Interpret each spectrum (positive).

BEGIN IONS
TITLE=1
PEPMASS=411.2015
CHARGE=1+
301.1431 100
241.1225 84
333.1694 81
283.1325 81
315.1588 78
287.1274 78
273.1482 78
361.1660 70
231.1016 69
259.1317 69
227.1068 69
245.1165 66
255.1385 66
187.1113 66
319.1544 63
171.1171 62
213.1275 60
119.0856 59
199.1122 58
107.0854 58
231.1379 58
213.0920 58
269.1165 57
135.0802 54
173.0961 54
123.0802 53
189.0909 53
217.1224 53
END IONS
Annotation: Likely formula C21H30O8 ([M+H]+, ion C21H31O8+). Confidence 0.88. Retention 8.3 min.
Fragment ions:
- 107.0854 C8H11+
- 119.0856 C9H11+
- 123.0802 C8H11O+
- 135.0802 C9H11O+
- 171.1171 C13H15+
- 173.0961 C12H13O+
- 187.1113 C13H15O+
- 189.0909 C12H13O2+
- 199.1122 C14H15O+
- 213.0920 C14H13O2+
- 213.1275 C15H17O+
- 217.1224 C14H17O2+
- 231.1016 C14H15O3+
- 231.1379 C15H19O2+
- 245.1165 C15H17O3+
- 273.1482 C17H21O3+
- 283.1325 C18H19O3+
- 301.1431 C18H21O4+
- 315.1588 C19H23O4+
- 319.1544 C18H23O5+
- 333.1694 C19H25O5+
- 361.1660 C20H25O6+

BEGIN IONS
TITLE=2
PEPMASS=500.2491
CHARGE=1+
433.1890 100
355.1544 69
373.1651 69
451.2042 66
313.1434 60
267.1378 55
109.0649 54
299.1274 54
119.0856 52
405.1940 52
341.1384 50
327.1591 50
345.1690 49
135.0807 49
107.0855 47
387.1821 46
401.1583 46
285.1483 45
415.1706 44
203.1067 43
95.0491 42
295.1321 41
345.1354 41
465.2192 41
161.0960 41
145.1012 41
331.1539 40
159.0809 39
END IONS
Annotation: Likely formula C24H34O10 ([M+NH4]+, ion C24H38NO10+). Confidence 0.97. Retention 8.1 min.
Fragment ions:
- 95.0491 C6H7O+
- 107.0855 C8H11+
- 109.0649 C7H9O+
- 119.0856 C9H11+
- 135.0807 C9H11O+
- 145.1012 C11H13+
- 159.0809 C11H11O+
- 161.0960 C11H13O+
- 203.1067 C13H15O2+
- 267.1378 C18H19O2+
- 355.1544 C21H23O5+
- 373.1651 C21H25O6+
- 401.1583 C22H25O7+

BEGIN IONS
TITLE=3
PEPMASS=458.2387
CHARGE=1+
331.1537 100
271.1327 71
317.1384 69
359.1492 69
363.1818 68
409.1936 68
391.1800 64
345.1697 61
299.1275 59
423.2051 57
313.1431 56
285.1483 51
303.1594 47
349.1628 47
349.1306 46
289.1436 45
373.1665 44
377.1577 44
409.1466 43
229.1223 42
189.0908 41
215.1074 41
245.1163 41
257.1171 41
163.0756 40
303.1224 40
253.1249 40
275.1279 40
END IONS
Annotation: Composition C22H36NO9+; not identified further. Retention 8.1 min.

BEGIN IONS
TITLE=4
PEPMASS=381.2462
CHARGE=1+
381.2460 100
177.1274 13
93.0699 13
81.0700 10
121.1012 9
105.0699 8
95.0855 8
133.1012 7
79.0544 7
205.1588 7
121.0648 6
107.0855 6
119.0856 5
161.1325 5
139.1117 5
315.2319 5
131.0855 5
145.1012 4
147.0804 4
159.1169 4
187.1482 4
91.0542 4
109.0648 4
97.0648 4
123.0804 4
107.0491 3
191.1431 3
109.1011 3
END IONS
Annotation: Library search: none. Ranked ion formulas (unconfirmed): C22H37O3S+ (100% of fragment height). By mass alone: 161.1325 C12H17+, 159.1169 C12H15+, 145.1012 C11H13+, 139.1117 C9H15O+, 133.1012 C10H13+, 131.0855 C10H11+, 123.0804 C8H11O+, 121.1012 C9H13+, 121.0648 C8H9O+, 119.0856 C9H11+, 109.1011 C8H13+, 109.0648 C7H9O+, 107.0855 C8H11+, 107.0491 C7H7O+, 105.0699 C8H9+, 97.0648 C6H9O+, 95.0855 C7H11+, 93.0699 C7H9+, 91.0542 C7H7+, 81.0700 C6H9+, 79.0544 C6H7+. Often a marker: 91.0542 (benzyl or tropylium); isomers are possible. Retention 8.2 min.

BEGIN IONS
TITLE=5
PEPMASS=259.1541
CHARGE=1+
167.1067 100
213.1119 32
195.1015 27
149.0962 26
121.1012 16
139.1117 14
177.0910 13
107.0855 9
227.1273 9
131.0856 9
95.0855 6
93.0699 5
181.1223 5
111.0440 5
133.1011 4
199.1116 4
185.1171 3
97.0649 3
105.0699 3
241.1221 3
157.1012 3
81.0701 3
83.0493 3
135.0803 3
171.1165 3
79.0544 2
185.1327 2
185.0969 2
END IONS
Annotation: Tentatively dimethyl 4-oxoundecanedioate, COC(=O)CCCCCCC(=O)CCC(=O)OC or a related isomer (C13H22O5, [M+H]+). Confidence 0.51. Retention 8.2 min.
Fragment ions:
- 93.0699 C7H9+
- 95.0855 C7H11+
- 107.0855 C8H11+
- 111.0440 C6H7O2+
- 121.1012 C9H13+
- 131.0856 C10H11+
- 133.1011 C10H13+
- 139.1117 C9H15O+
- 149.0962 C10H13O+
- 167.1067 C10H15O2+
- 177.0910 C11H13O2+
- 181.1223 C11H17O2+
- 195.1015 C11H15O3+
- 213.1119 C11H17O4+
- 227.1273 C12H19O4+
Possible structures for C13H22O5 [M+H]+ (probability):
- dimethyl 4-oxoundecanedioate, COC(=O)CCCCCCC(=O)CCC(=O)OC: 14%
- none of these: 86%

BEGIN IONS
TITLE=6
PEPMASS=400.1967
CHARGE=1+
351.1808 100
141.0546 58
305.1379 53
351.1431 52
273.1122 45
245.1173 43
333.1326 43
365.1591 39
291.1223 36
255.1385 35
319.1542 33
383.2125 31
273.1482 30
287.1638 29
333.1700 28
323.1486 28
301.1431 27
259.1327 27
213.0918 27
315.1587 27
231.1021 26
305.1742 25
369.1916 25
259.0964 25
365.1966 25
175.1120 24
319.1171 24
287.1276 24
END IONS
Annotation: Likely formula C19H26O8 ([M+NH4]+, ion C19H30NO8+). Confidence 0.97. Retention 7.8 min.
Fragment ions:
- 141.0546 C7H9O3+
- 175.1120 C12H15O+
- 213.0918 C14H13O2+
- 255.1385 C17H19O2+
- 259.1327 C16H19O3+
- 273.1122 C16H17O4+
- 273.1482 C17H21O3+
- 287.1276 C17H19O4+
- 287.1638 C18H23O3+
- 291.1223 C16H19O5+
- 301.1431 C18H21O4+
- 305.1379 C17H21O5+
- 305.1742 C18H25O4+
- 319.1171 C17H19O6+
- 319.1542 C18H23O5+
- 323.1486 C17H23O6+
- 333.1326 C18H21O6+
- 351.1431 C18H23O7+
- 365.1591 C19H25O7+

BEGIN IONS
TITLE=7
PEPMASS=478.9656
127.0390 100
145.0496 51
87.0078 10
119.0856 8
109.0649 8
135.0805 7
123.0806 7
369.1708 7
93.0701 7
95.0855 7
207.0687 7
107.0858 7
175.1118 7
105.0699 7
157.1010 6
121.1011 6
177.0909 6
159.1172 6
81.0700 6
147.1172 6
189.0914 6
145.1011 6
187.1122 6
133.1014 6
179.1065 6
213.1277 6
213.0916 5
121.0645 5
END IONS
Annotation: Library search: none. No formula scored well. By mass alone: 159.1172 C12H15+, 157.1010 C12H13+, 147.1172 C11H15+, 145.1011 C11H13+, 145.0496 C6H9O4+, 135.0805 C9H11O+, 133.1014 C10H13+, 127.0390 C6H7O3+, 123.0806 C8H11O+, 121.1011 C9H13+, 121.0645 C8H9O+, 119.0856 C9H11+, 109.0649 C7H9O+, 107.0858 C8H11+, 105.0699 C8H9+, 95.0855 C7H11+, 93.0701 C7H9+, 87.0078 C3H3O3+, 81.0700 C6H9+. Retention 8.3 min.

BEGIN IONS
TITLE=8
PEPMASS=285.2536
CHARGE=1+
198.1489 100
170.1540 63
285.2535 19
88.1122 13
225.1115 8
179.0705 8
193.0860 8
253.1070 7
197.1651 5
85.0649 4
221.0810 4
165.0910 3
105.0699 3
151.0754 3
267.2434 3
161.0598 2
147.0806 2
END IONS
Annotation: Likely formula C16H32N2O2 ([M+H]+, ion C16H33N2O2+). Confidence 0.86. Retention 8.1 min.
Fragment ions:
- 85.0649 C5H9O+
- 88.1122 C5H14N+
- 170.1540 C10H20NO+
- 197.1651 C11H21N2O+
- 198.1489 C11H20NO2+
- 285.2535 C16H33N2O2+ (precursor)

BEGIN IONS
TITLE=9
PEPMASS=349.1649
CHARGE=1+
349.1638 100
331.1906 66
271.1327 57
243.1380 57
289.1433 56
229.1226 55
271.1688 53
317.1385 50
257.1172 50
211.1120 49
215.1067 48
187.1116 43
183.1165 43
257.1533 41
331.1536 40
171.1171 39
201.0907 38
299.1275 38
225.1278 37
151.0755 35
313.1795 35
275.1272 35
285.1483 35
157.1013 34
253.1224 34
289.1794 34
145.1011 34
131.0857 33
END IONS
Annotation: Composition C19H25O6+; not identified further. Confidence 1.00. Retention 7.9 min.
Fragment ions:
- 131.0857 C10H11+
- 145.1011 C11H13+
- 151.0755 C9H11O2+
- 157.1013 C12H13+
- 171.1171 C13H15+
- 183.1165 C14H15+
- 187.1116 C13H15O+
- 201.0907 C13H13O2+
- 211.1120 C15H15O+
- 215.1067 C14H15O2+
- 225.1278 C16H17O+
- 229.1226 C15H17O2+
- 243.1380 C16H19O2+
- 253.1224 C17H17O2+
- 257.1172 C16H17O3+
- 257.1533 C17H21O2+
- 271.1327 C17H19O3+
- 271.1688 C18H23O2+
- 275.1272 C16H19O4+
- 285.1483 C18H21O3+
- 289.1433 C17H21O4+
- 299.1275 C18H19O4+
- 317.1385 C18H21O5+
- 331.1536 C19H23O5+
- 349.1638 C19H25O6+ (precursor)

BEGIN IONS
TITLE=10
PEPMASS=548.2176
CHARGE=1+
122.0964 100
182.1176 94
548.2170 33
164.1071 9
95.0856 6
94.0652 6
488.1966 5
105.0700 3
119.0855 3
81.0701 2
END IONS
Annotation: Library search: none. Ranked ion formulas (unconfirmed): C20H38NO16+ (100% of fragment height); C24H40NO9P2+ (100% of fragment height). Under C20H38NO16+: assigned ions: 488.1966 C18H34NO14+, 182.1176 C10H16NO2+, 164.1071 C10H14NO+, 95.0856 C7H11+. Retention 7.8 min.

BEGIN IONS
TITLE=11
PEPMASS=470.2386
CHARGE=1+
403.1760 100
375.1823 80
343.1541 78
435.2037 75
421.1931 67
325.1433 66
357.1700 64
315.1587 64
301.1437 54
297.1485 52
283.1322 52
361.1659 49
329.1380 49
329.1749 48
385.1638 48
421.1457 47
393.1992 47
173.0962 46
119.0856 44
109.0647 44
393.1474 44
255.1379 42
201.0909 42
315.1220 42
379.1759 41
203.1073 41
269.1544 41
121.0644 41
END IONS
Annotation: Composition C23H36NO9+; not identified further. This scan alone may not settle the call. Confidence 0.98. Retention 8.0 min.
Fragment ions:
- 109.0647 C7H9O+
- 119.0856 C9H11+
- 121.0644 C8H9O+
- 173.0962 C12H13O+
- 201.0909 C13H13O2+
- 203.1073 C13H15O2+
- 255.1379 C17H19O2+
- 325.1433 C20H21O4+
- 329.1749 C20H25O4+
- 343.1541 C20H23O5+
- 357.1700 C21H25O5+
- 361.1659 C20H25O6+
- 379.1759 C20H27O7+
- 385.1638 C22H25O6+
- 403.1760 C22H27O7+

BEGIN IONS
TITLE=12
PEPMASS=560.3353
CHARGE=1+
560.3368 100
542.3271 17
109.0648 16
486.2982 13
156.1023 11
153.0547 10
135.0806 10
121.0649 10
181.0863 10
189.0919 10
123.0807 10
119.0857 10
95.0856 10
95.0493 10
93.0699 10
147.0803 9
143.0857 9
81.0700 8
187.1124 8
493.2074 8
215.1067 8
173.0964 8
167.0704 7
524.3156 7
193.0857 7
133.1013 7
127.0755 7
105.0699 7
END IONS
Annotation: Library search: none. No formula scored well. Losses from the precursor: 2 H2O to 524.3156. By mass alone: 156.1023 C8H14NO2+, 153.0547 C8H9O3+, 143.0857 C11H11+, 135.0806 C9H11O+, 133.1013 C10H13+, 127.0755 C7H11O2+, 123.0807 C8H11O+, 121.0649 C8H9O+, 119.0857 C9H11+, 109.0648 C7H9O+, 105.0699 C8H9+, 95.0856 C7H11+, 95.0493 C6H7O+, 93.0699 C7H9+, 81.0700 C6H9+. Retention 7.8 min.

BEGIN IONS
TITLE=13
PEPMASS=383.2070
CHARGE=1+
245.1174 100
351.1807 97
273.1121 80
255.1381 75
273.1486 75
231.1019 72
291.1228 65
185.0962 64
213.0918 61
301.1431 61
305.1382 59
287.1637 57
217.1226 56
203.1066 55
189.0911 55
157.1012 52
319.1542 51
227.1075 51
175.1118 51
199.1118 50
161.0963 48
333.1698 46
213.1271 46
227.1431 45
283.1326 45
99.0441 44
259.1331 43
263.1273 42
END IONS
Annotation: Likely formula C20H30O7 ([M+H]+, ion C20H31O7+). Confidence 0.93. Retention 7.8 min.
Fragment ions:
- 99.0441 C5H7O2+
- 157.1012 C12H13+
- 161.0963 C11H13O+
- 175.1118 C12H15O+
- 185.0962 C13H13O+
- 189.0911 C12H13O2+
- 199.1118 C14H15O+
- 203.1066 C13H15O2+
- 217.1226 C14H17O2+
- 255.1381 C17H19O2+
- 263.1273 C15H19O4+
- 273.1486 C17H21O3+
- 283.1326 C18H19O3+
- 287.1637 C18H23O3+
- 301.1431 C18H21O4+
- 305.1382 C17H21O5+
- 319.1542 C18H23O5+
- 333.1698 C19H25O5+
- 351.1807 C19H27O6+

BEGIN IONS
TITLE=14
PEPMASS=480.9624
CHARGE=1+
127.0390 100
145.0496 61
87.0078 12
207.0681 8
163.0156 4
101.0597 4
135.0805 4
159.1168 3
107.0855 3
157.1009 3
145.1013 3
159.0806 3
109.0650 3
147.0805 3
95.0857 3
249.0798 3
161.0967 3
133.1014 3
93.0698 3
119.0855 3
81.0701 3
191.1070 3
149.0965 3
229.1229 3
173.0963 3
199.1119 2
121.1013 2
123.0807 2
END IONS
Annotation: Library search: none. No formula scored well. By mass alone: 145.0496 C6H9O4+, 127.0390 C6H7O3+, 87.0078 C3H3O3+. Retention 8.3 min.

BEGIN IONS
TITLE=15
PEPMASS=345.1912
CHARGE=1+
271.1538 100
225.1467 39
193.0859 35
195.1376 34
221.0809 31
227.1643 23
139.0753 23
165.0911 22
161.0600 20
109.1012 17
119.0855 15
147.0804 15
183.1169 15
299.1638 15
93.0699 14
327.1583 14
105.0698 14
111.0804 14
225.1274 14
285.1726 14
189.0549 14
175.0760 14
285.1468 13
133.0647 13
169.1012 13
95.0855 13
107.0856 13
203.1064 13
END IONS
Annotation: Likely formula C17H28O7 ([M+H]+, ion C17H29O7+). This scan alone may not settle the call. Confidence 0.78. Retention 7.9 min.
Fragment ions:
- 93.0699 C7H9+
- 95.0855 C7H11+
- 105.0698 C8H9+
- 107.0856 C8H11+
- 109.1012 C8H13+
- 111.0804 C7H11O+
- 119.0855 C9H11+
- 133.0647 C9H9O+
- 139.0753 C8H11O2+
- 147.0804 C10H11O+
- 161.0600 C10H9O2+
- 165.0911 C10H13O2+
- 169.1012 C13H13+
- 175.0760 C11H11O2+
- 183.1169 C14H15+
- 189.0549 C11H9O3+
- 195.1376 C12H19O2+
- 225.1274 C16H17O+
- 227.1643 C13H23O3+
- 271.1538 C14H23O5+

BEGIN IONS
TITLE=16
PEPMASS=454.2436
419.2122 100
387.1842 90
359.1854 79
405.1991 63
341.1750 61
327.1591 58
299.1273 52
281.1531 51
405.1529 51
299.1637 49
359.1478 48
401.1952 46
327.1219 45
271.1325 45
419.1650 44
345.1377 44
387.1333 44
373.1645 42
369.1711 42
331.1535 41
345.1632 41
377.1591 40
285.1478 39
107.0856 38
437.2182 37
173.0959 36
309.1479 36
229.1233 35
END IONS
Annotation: Likely formula C23H32O8 ([M+NH4]+, ion C23H36NO8+). Retention 8.1 min.

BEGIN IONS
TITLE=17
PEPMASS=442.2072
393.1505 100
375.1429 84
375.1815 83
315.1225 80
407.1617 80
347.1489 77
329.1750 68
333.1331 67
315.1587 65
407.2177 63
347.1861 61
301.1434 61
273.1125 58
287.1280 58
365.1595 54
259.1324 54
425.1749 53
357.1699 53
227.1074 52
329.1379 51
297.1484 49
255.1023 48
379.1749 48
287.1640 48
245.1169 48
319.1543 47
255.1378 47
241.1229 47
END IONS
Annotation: Likely formula C21H28O9 ([M+NH4]+, ion C21H32NO9+). Confidence 0.98. Retention 7.9 min.
Fragment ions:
- 227.1074 C15H15O2+
- 241.1229 C16H17O2+
- 245.1169 C15H17O3+
- 259.1324 C16H19O3+
- 287.1640 C18H23O3+
- 297.1484 C19H21O3+
- 301.1434 C18H21O4+
- 315.1225 C18H19O5+
- 315.1587 C19H23O4+
- 319.1543 C18H23O5+
- 329.1379 C19H21O5+
- 329.1750 C20H25O4+
- 333.1331 C18H21O6+
- 347.1489 C19H23O6+
- 347.1861 C20H27O5+
- 365.1595 C19H25O7+
- 375.1429 C20H23O7+
- 379.1749 C20H27O7+

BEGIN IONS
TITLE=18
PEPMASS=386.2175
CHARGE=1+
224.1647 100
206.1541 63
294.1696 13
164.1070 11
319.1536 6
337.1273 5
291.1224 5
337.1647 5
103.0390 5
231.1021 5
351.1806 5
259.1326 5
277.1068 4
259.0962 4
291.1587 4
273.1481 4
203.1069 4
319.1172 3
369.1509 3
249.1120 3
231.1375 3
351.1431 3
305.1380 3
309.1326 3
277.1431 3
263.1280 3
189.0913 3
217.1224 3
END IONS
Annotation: Likely formula C19H31NO7 ([M+H]+, ion C19H32NO7+). Confidence 0.90. Retention 7.8 min.
Fragment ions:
- 103.0390 C4H7O3+
- 164.1070 C10H14NO+
- 206.1541 C13H20NO+
- 224.1647 C13H22NO2+
- 259.1326 C16H19O3+
- 273.1481 C17H21O3+
- 291.1224 C16H19O5+
- 291.1587 C17H23O4+
- 294.1696 C16H24NO4+
- 319.1536 C18H23O5+
- 337.1647 C18H25O6+
- 351.1806 C19H27O6+

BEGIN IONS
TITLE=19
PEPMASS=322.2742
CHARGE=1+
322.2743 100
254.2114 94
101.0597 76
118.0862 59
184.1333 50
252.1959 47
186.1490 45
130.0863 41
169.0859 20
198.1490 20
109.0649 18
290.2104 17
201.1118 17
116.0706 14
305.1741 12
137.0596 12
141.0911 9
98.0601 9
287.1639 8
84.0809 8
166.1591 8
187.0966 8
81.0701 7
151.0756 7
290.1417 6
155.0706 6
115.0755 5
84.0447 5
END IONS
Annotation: Likely formula C20H35NO2 ([M+H]+, ion C20H36NO2+). Confidence 0.87. Retention 8.0 min.
Fragment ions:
- 81.0701 C6H9+
- 84.0447 C4H6NO+
- 84.0809 C5H10N+
- 98.0601 C5H8NO+
- 101.0597 C5H9O2+
- 109.0649 C7H9O+
- 115.0755 C6H11O2+
- 116.0706 C5H10NO2+
- 118.0862 C5H12NO2+
- 130.0863 C6H12NO2+
- 137.0596 C8H9O2+
- 141.0911 C8H13O2+
- 151.0756 C9H11O2+
- 166.1591 C11H20N+
- 184.1333 C10H18NO2+
- 186.1490 C10H20NO2+
- 198.1490 C11H20NO2+
- 252.1959 C15H26NO2+
- 254.2114 C15H28NO2+
- 322.2743 C20H36NO2+ (precursor)

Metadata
Source given for the study: environmental samples
Mass spectrometer: Q Exactive
Sample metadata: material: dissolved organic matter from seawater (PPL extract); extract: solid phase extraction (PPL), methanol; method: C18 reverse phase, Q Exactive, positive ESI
Dataset: Lab ETNP 2017 and 2018
